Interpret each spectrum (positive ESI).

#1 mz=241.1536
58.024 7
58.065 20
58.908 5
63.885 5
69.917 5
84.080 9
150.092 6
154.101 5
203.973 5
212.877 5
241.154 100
Best ion formula, uncertain: C12H21N2O3+. Retention time: 532 s. Collision energy 35.

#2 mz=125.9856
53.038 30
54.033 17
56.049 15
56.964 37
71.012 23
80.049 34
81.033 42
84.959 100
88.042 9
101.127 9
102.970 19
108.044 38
No formula scored well. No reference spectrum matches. The spectrum may be mixed. Retention time: 533 s. Collision energy 35.

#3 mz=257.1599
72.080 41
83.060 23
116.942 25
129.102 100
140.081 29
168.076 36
Likely formula C11H20N4O3 ([M+H]+, ion C11H21N4O3+). Class: Carboxylic acids and derivatives. Retention time: 533 s. Collision energy 35.
Peaks: 72.080: C4H10N+; 83.060: C4H7N2+; 129.102: C6H13N2O+; 140.081: C6H10N3O+; 168.076: C7H10N3O2+ (C4H11NO lost)
Ranked candidates for C11H20N4O3 [M+H]+: NC(=O)CCC(N)C(=O)NCC(=O)N1CCCC1 (in silico): 0.21; other: 0.79

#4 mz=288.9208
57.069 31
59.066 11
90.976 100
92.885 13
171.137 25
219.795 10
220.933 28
No formula scored well. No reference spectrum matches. Retention time: 533 s. Collision energy 35.

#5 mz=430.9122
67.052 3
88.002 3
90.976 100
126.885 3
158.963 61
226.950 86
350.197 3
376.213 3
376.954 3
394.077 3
Probably not a sample metabolite as such: salt cluster ion, C6H6O12Na7+. Retention time: 534 s. Collision energy 35.

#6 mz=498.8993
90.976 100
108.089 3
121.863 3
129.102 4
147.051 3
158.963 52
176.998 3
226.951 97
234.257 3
Probably not a sample metabolite as such: salt cluster ion, C7H3O10F6Na6+. Retention time: 534 s. Collision energy 35.

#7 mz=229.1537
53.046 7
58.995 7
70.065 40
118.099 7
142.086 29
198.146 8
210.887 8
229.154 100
Best ion formula, uncertain: C11H21N2O3+. Retention time: 534 s. Collision energy 35.
Peaks: 70.065: C4H8N+; 142.086: C7H12NO2+ (C4H9NO lost); 229.154: precursor

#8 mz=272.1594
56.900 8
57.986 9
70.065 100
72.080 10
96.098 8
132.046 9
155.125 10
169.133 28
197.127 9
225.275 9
[M+H]+ of C12H21N3O4; probably Pro-Val-Gly, CC(C)C(NC(=O)C1CCCN1)C(=O)NCC(=O)O or a near isomer. Class: Carboxylic acids and derivatives. Retention time: 534 s. Collision energy 35.
Peaks: 70.065: C4H8N+; 72.080: C4H10N+; 169.133: C9H17N2O+; 197.127: C10H17N2O2+ (C2H5NO2 lost)
Ranked candidates for C12H21N3O4 [M+H]+: Pro-Val-Gly, CC(C)C(NC(=O)C1CCCN1)C(=O)NCC(=O)O: 0.78; other: 0.22

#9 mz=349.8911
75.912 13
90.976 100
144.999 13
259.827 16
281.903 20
Likely inorganic or metal-containing ion. Retention time: 535 s. Collision energy 35.

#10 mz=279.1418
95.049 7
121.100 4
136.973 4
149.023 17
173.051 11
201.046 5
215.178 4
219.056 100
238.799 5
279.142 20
Composition C11H20N4NaO3+; not identified further. This ion alone may not settle the call. The spectrum may be mixed. Retention time: 535 s. Collision energy 35.

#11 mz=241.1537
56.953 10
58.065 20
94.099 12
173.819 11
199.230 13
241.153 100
Best ion formula, uncertain: C12H21N2O3+. Retention time: 535 s. Collision energy 35.

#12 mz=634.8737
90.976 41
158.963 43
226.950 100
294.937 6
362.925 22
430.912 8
Likely inorganic or metal-containing ion. Retention time: 536 s. Collision energy 35.

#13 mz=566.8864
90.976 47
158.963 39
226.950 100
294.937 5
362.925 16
Likely inorganic or metal-containing ion. Retention time: 536 s. Collision energy 35.

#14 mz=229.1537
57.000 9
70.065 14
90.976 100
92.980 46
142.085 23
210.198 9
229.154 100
Best ion formula, uncertain: C11H21N2O3+. This scan alone may not settle the call. Much of the strong signal is not assigned to this ion. The spectrum may be mixed. Retention time: 537 s. Collision energy 35.

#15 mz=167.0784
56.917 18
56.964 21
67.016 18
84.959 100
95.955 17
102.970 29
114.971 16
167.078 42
Likely inorganic or metal-containing ion. Retention time: 538 s. Collision energy 35.

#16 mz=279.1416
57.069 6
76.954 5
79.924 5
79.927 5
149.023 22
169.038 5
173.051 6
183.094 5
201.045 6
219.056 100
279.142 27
Composition C11H20N4NaO3+; not identified further. This ion alone may not settle the call. The spectrum may be mixed. Retention time: 538 s. Collision energy 35.

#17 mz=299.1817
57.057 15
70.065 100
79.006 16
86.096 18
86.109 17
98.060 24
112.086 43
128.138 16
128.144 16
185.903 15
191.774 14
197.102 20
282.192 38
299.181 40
Likely formula C12H22N6O3 ([M+H]+, ion C12H23N6O3+). This scan alone may not settle the call. The spectrum may be mixed. Retention time: 540 s. Collision energy 35.
Peaks: 70.065: C4H8N+; 86.096: C5H12N+; 98.060: C5H8NO+; 112.086: C5H10N3+; 197.102: C8H13N4O2+; 299.181: precursor
Ranked candidates for C12H22N6O3 [M+H]+: NC(=O)C(CCCN=C(N)N)NC(=O)CN1CCCC1=O (in silico): 0.07; NC(=O)C(CCCN=C(N)N)NC(=O)C1CCCN1C=O (in silico): 0.04; other: 0.89

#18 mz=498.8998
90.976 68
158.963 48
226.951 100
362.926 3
Probably not a sample metabolite as such: salt cluster ion, C7H3O10F6Na6+. Retention time: 540 s. Collision energy 35.

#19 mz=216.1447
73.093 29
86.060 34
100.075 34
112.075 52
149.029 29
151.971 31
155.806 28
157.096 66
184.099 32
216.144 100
Tentatively NC(=O)CNC(=O)CCCCN=C(N)N (C8H17N5O2, [M+H]+). Class: Carboxylic acids and derivatives. This scan alone may not settle the call. Retention time: 540 s. Collision energy 35.
Peaks: 86.060: C4H8NO+; 100.075: C5H10NO+; 112.075: C6H10NO+; 157.096: C7H13N2O2+ (CH5N3 lost); 216.144: precursor
Ranked candidates for C8H17N5O2 [M+H]+: NC(=O)CNC(=O)CCCCN=C(N)N: 0.65; NCC(=O)NC(C=O)CCCN=C(N)N: 0.05; other: 0.30

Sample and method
Species: Homo sapiens
MS platform: Obitrap ID-X Tribrid
Study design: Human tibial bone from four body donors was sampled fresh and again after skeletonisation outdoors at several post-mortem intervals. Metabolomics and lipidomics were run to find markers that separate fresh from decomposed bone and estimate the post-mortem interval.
Clinical group: deceased body donor
Decomposition stage: Fresh
Time: 2-10 days (fresh, pre-placement)
Material: tibial bone
Method: HILIC, positive ESI, metabolomics
Title: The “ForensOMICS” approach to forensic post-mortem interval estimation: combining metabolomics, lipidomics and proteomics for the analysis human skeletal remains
